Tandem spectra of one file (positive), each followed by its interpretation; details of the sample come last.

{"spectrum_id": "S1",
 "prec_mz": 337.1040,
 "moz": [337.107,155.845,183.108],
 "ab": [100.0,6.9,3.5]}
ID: Ion formula C18H18NaO5+; adduct and structure open. This ion alone may not settle the call. Observed at 1.4 min.

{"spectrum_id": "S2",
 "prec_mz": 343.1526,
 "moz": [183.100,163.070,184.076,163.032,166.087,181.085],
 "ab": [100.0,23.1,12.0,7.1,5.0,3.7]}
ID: [M+H]+ of C20H22O5, probably Di(propylene glycol) dibenzoate, CC(COCC(C)OC(=O)c1ccccc1)OC(=O)c1ccccc1. This scan alone may not settle the call. (p = 0.76). Observed at 1.4 min.
Fragment ions: 183.100: C10H15O3+
Chance of each structure for C20H22O5 [M+H]+: 0.76 Di(propylene glycol) dibenzoate, CC(COCC(C)OC(=O)c1ccccc1)OC(=O)c1ccccc1 | 0.24 not listed

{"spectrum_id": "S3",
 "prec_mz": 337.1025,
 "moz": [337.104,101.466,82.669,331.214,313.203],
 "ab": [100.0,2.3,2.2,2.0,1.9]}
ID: Ion formula C18H18NaO5+; adduct and structure open. This ion alone may not settle the call. Observed at 1.9 min.

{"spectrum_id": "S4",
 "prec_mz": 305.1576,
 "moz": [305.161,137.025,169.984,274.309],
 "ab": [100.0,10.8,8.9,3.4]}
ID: Tentative composition C12H26NaO7+. This ion alone may not settle the call. Observed at 2.0 min.

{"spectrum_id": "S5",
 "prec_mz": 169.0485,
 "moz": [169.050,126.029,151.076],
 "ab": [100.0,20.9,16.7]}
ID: Ion formula C8H9O4+; adduct and structure open. This scan alone may not settle the call. Observed at 2.0 min.

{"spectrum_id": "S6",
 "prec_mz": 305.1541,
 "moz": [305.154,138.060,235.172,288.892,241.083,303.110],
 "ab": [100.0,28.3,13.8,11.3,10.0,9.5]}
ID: Tentative composition C12H26NaO7+. This ion alone may not settle the call. Observed at 2.0 min.

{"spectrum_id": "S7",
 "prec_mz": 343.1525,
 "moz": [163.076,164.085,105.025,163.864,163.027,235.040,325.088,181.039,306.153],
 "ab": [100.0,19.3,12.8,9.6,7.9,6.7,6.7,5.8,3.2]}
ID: Tentative composition C20H23O5+. (p = 0.73). Observed at 2.0 min.
Fragment ions: 163.076: C10H11O2+
Chance of each structure for C20H22O5 [M+H]+: 0.29 Di(propylene glycol) dibenzoate, CC(COCC(C)OC(=O)c1ccccc1)OC(=O)c1ccccc1 | 0.71 not listed

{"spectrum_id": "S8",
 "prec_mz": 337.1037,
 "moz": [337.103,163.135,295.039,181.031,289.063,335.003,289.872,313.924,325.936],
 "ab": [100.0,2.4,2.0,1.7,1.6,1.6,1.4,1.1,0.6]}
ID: Tentative composition C18H18NaO5+. This scan alone may not settle the call. Observed at 2.0 min.

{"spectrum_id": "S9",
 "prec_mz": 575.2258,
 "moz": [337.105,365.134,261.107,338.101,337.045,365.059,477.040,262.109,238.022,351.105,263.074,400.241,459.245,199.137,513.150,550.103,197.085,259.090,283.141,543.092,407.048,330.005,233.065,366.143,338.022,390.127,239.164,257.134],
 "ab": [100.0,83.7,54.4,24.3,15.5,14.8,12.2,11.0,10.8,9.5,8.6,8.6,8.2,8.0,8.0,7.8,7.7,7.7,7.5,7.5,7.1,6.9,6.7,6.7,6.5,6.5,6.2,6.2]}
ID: Ion C31H36NaO9+, likely [M+Na]+ of C31H36O9; structure open. This scan alone may not settle the call. (p = 0.72). Observed at 2.1 min.
Fragment ions: 365.134: C20H22NaO5+ | 365.059: C18H14NaO7+ | 283.141: C11H23O8+ | 261.107: C13H18NaO4+

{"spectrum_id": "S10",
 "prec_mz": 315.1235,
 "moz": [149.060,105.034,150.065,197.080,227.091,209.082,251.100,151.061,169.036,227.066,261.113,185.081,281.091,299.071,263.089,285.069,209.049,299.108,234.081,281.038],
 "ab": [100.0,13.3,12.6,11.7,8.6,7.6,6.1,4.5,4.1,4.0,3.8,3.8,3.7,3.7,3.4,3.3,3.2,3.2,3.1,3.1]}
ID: [M+H]+ of C18H18O5, probably Diethylene glycol dibenzoate, O=C(OCCOCCOC(=O)c1ccccc1)c1ccccc1. (p = 0.77). Observed at 2.2 min.
Fragment ions: 227.091: C11H15O5+ (loss of C7H4) | 209.082: C11H13O4+ | 197.080: C10H13O4+ | 151.061: C5H11O5+ | 149.060: C9H9O2+ | 105.034: C7H5O+ benzoyl
Chance of each structure for C18H18O5 [M+H]+: 0.77 Diethylene glycol dibenzoate, O=C(OCCOCCOC(=O)c1ccccc1)c1ccccc1 | 0.23 not listed

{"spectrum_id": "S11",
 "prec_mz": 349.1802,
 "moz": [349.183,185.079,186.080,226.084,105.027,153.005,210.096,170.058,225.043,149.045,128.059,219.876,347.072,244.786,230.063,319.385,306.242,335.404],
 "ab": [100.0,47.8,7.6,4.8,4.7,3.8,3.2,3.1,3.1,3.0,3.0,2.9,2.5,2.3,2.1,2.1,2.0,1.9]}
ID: Tentatively heptaethylene glycol, OCCOCCOCCOCCOCCOCCOCCO (C14H30O8, [M+Na]+). This ion alone may not settle the call. (p = 0.52). Observed at 2.2 min.
Fragment ions: 349.183: precursor | 149.045: C5H9O5+

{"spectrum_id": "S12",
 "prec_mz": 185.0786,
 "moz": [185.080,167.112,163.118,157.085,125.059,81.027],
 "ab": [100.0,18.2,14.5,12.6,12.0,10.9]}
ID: Ion formula C9H13O4+; adduct and structure open. This scan alone may not settle the call. Observed at 2.3 min.

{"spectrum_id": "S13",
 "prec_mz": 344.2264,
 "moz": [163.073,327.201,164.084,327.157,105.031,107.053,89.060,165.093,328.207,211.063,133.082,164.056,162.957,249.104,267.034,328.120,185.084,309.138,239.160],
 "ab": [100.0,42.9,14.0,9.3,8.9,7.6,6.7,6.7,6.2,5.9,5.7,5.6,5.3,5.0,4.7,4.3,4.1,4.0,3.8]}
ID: Ion formula C14H34NO8+; adduct and structure open. This scan alone may not settle the call. Some main peaks are unassigned, so the spectrum may be mixed. Observed at 2.3 min.

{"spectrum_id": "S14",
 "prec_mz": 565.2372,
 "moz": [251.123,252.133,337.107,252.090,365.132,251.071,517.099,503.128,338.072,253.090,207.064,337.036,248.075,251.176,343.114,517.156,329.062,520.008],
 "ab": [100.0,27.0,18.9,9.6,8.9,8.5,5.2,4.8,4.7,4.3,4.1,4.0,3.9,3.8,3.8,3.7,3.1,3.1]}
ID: Tentative composition C30H38NaO9+. (p = 0.57). Observed at 2.3 min.
Fragment ions: 365.132: C20H22NaO5+ | 253.090: C9H17O8+ | 251.123: C12H20NaO4+

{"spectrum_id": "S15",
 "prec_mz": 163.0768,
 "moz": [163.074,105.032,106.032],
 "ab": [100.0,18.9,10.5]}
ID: Ion formula C10H11O2+; adduct and structure open. (p = 1.00). Observed at 2.4 min.
Fragment ions: 163.074: precursor | 105.032: C7H5O+ (loss of C3H6O)
Chance of each structure: 0.16 Benzoylacetone, CC(=O)CC(=O)c1ccccc1 as [M+H]+ | 0.16 Allyl benzoate, C=CCOC(=O)c1ccccc1 as [M+H]+ | 0.04 3-hydroxypropyl benzoate, O=C(OCCCO)c1ccccc1 as [M+H-H2O]+ | 0.64 not listed

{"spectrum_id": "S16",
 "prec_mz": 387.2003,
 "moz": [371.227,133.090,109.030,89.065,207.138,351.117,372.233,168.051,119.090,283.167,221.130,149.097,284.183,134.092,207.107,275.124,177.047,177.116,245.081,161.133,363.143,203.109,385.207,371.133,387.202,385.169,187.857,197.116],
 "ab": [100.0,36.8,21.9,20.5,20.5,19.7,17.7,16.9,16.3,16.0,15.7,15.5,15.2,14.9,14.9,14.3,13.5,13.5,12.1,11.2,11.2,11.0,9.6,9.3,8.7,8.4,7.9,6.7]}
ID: Tentative composition C19H31O8+. This scan alone may not settle the call. Some main peaks are unassigned, so the spectrum may be mixed. Observed at 2.4 min.

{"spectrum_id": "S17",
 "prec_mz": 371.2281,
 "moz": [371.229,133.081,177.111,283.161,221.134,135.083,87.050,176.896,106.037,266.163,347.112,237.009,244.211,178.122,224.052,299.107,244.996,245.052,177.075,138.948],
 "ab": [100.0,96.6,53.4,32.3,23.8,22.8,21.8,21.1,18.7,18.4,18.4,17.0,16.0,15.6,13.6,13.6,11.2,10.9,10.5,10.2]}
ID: Ion formula C16H35O9+; adduct and structure open. This scan alone may not settle the call. Some main peaks are unassigned, so the spectrum may be mixed. Observed at 2.4 min.

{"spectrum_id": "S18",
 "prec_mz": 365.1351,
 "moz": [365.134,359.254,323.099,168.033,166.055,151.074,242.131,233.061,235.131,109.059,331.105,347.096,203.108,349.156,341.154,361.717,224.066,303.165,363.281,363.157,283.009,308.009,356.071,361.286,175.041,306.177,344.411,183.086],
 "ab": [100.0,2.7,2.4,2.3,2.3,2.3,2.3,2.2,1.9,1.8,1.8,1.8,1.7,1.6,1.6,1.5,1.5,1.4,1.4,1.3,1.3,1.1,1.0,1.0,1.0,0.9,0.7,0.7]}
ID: Ion formula C20H22NaO5+; adduct and structure open. This ion alone may not settle the call. Observed at 2.5 min.

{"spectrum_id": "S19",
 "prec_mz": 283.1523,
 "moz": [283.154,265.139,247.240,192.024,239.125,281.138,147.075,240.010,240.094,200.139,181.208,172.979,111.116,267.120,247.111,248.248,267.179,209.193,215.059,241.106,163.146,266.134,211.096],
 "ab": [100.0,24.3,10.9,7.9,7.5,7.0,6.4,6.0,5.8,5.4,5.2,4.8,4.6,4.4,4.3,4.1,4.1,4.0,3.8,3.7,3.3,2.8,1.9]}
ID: Tentative composition C15H23O5+. This scan alone may not settle the call. Observed at 2.5 min.

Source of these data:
Source: Homo sapiens
Instrument: maXis
Preparation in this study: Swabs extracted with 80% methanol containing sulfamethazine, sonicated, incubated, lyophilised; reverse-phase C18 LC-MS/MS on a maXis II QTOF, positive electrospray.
Extract: 80% methanol
Material: skin swab
Clinical group: deceased
Method: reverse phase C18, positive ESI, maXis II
Treatment: decomposition of donor body outdoors
Data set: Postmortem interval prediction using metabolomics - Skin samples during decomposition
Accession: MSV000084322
